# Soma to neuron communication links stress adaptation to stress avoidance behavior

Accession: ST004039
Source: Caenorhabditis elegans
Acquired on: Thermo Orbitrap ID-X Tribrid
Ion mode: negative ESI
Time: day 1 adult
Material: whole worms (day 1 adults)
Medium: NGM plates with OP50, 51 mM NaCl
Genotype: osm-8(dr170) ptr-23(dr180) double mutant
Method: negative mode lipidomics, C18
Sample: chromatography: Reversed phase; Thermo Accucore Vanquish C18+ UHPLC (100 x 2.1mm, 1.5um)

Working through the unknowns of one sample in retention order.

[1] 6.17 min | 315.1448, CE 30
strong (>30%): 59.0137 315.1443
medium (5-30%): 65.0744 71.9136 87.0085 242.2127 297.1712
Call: Ion formula C15H23O7-; adduct and structure open. This scan alone may not settle the call.
Peak formulas, by exact mass: m/z 59.0137 C2H3O2-; m/z 87.0085 C3H3O3-; m/z 315.1443 C15H23O7- precursor

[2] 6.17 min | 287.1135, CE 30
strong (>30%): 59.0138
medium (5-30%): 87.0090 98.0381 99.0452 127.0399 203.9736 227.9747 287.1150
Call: Best ion formula, uncertain: C13H19O7-.
Peak formulas, by exact mass: m/z 59.0138 C2H3O2-; m/z 87.0090 C3H3O3-; m/z 99.0452 C5H7O2-; m/z 127.0399 C6H7O3-; m/z 287.1150 C13H19O7- precursor

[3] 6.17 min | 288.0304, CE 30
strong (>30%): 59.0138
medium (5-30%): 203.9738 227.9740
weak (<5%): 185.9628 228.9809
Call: Ranked ion formulas (unconfirmed): C11H12Cl2N3O2- (81% of fragment height). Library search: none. The spectrum may be mixed.

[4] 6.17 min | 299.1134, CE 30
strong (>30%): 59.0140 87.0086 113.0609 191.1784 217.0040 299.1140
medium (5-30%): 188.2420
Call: Best ion formula, uncertain: C14H19O7-. This scan alone may not settle the call. The spectrum may be mixed.

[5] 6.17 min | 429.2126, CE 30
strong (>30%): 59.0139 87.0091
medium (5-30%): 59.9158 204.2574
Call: Best ion formula, uncertain: C21H33O9-. The spectrum may be mixed.
Peak formulas, by exact mass: m/z 59.0139 C2H3O2-; m/z 87.0091 C3H3O3-

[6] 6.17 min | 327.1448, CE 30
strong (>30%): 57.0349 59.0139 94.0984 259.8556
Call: Best ion formula, uncertain: C16H23O7-. The spectrum may be mixed.
Peak formulas, by exact mass: m/z 57.0349 C3H5O-; m/z 59.0139 C2H3O2-

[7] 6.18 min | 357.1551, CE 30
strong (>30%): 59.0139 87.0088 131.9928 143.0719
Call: Best ion formula, uncertain: C17H25O8-. The spectrum may be mixed.
Peak formulas, by exact mass: m/z 59.0139 C2H3O2-; m/z 87.0088 C3H3O3-; m/z 143.0719 C7H11O3-

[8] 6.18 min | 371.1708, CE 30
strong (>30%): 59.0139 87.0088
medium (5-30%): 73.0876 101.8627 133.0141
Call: Best ion formula, uncertain: C18H27O8-. The spectrum may be mixed.
Peak formulas, by exact mass: m/z 59.0139 C2H3O2-; m/z 87.0088 C3H3O3-; m/z 133.0141 C4H5O5-

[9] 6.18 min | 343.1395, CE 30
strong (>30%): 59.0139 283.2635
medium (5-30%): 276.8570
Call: Best ion formula, uncertain: C16H23O8-. This scan alone may not settle the call. Much of the strong signal is not assigned to this ion. The spectrum may be mixed.

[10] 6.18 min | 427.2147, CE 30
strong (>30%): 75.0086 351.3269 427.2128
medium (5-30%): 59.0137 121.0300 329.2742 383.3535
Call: No confident formula. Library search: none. The spectrum may be mixed.

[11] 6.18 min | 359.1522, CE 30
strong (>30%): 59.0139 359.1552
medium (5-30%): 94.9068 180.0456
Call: Ion formula C17H25O8-; adduct and structure open. The selected precursor is its M+2 isotope peak. The spectrum may be mixed.

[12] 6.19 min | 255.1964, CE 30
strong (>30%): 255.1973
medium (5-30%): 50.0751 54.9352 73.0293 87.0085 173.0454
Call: Best ion formula, uncertain: C15H27O3-. The spectrum may be mixed.
Peak formulas, by exact mass: m/z 73.0293 C3H5O2-; m/z 87.0085 C3H3O3-; m/z 255.1973 C15H27O3- precursor

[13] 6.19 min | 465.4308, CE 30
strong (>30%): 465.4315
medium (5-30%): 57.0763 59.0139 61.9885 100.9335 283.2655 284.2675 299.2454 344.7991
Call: Best ion formula, uncertain: C30H57O3-. This scan alone may not settle the call. The spectrum may be mixed.

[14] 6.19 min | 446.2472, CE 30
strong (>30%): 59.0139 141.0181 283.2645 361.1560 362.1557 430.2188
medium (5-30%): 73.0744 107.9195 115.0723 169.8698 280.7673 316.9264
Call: Best ion formula, uncertain: C22H37O9-. The selected precursor is its M+1 isotope peak.

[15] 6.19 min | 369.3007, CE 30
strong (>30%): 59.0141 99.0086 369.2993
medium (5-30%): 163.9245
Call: Ion C22H41O4-, likely [M-H]- of C22H42O4; structure open. The spectrum may be mixed.
Peak formulas, by exact mass: m/z 59.0141 C2H3O2-; m/z 99.0086 C4H3O3-; m/z 369.2993 C22H41O4- precursor
Chance of each structure for C22H42O4 [M-H]-: 4-octadecoxy-4-oxobutanoic acid, CCCCCCCCCCCCCCCCCCOC(=O)CCC(=O)O, p=34%; 4-(16-methylheptadecoxy)-4-oxobutanoic acid, CC(C)CCCCCCCCCCCCCCCOC(=O)CCC(=O)O, p=20%; 4-octadecan-9-yloxy-4-oxobutanoic acid, CCCCCCCCCC(CCCCCCCC)OC(=O)CCC(=O)O, p=7%; other, p=39%
